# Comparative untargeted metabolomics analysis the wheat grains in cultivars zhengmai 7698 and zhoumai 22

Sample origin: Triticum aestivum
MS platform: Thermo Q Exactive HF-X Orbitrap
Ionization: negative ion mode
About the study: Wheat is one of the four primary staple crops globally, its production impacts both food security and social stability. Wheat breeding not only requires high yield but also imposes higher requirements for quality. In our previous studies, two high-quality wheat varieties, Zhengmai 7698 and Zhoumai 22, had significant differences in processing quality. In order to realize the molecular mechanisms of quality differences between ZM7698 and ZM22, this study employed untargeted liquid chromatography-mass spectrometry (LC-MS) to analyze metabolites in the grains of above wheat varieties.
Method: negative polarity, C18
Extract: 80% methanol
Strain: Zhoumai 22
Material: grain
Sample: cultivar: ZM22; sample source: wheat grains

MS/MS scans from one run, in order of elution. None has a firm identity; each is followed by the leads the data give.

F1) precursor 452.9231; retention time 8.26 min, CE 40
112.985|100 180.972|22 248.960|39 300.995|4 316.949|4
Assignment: Likely inorganic or metal-containing ion.

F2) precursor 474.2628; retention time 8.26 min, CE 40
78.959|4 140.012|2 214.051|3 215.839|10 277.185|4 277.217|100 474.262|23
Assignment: The ion is C23H41NO7P-. This scan alone may not settle the call.

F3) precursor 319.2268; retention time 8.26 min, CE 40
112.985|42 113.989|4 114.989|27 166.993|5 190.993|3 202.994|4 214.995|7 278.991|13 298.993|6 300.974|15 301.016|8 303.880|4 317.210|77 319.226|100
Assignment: Ion formula probably C20H31O3-. The spectrum may be mixed.

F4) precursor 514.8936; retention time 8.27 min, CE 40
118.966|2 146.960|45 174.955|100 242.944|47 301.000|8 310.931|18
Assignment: Likely inorganic or metal-containing ion. This scan alone may not settle the call.

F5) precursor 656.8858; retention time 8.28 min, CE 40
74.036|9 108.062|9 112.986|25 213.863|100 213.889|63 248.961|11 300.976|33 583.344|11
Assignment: Likely inorganic or metal-containing ion.

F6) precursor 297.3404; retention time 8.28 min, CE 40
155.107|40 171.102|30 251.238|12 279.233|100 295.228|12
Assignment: No annotation. The spectrum may be mixed.

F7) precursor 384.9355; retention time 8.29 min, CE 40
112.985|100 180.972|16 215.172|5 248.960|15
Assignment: Reads as salt cluster ion (C6O6F9Na2-).

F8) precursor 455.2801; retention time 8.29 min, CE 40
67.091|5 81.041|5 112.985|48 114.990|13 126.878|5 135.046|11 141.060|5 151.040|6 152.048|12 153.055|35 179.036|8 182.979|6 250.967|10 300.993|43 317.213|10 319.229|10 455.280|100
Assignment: Ion formula probably C28H39O5-. The spectrum may be mixed.

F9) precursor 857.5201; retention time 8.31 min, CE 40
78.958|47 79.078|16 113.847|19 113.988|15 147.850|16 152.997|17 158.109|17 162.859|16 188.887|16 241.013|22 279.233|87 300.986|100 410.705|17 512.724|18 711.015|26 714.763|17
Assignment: Ion formula probably C45H78O13P-.

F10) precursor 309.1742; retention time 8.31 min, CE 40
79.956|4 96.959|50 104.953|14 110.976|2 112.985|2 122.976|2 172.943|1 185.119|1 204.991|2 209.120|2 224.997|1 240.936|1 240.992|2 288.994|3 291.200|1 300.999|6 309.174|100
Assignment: Tentative formulas, best first: C14H29O5S- (score 0.16, explains 28%).

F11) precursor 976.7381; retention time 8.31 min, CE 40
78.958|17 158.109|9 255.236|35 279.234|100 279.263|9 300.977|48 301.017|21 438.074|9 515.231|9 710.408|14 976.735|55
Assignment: Ion formula probably C57H103NO9P-.

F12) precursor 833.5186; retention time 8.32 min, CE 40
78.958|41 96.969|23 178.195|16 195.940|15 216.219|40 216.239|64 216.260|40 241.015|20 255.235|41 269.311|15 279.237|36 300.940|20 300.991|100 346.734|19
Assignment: Ion formula probably C43H78O13P-. This scan alone may not settle the call.

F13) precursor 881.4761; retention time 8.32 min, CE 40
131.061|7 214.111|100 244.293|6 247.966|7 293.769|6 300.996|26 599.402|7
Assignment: Ion formula probably C44H73F3O12P-. This ion alone may not settle the call.

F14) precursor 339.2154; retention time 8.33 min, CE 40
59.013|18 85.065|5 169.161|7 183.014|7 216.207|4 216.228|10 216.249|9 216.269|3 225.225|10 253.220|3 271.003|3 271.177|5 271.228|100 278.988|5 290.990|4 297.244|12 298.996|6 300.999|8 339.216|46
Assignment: The ion is C17H32NaO5-. This ion alone may not settle the call.

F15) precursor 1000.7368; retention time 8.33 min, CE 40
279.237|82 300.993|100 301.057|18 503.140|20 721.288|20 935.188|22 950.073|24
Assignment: Ion formula probably C59H103NO9P-. This scan alone may not settle the call.

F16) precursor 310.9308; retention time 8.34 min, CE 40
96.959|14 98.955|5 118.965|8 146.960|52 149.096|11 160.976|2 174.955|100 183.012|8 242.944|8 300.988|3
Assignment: Likely inorganic or metal-containing ion.

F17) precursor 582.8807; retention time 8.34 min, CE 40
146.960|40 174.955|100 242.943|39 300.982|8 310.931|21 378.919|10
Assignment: Likely inorganic or metal-containing ion.

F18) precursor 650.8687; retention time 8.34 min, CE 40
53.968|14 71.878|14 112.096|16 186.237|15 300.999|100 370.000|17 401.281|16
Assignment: Likely inorganic or metal-containing ion. This scan alone may not settle the call.

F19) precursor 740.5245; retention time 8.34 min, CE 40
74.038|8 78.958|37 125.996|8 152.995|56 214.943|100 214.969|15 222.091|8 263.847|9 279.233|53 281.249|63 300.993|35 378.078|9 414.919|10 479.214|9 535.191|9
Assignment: Fragments: 152.995 C3H6O5P-, 125.996 CH5NO4P-, 78.958 O3P-. The ion is C41H75NO8P-.
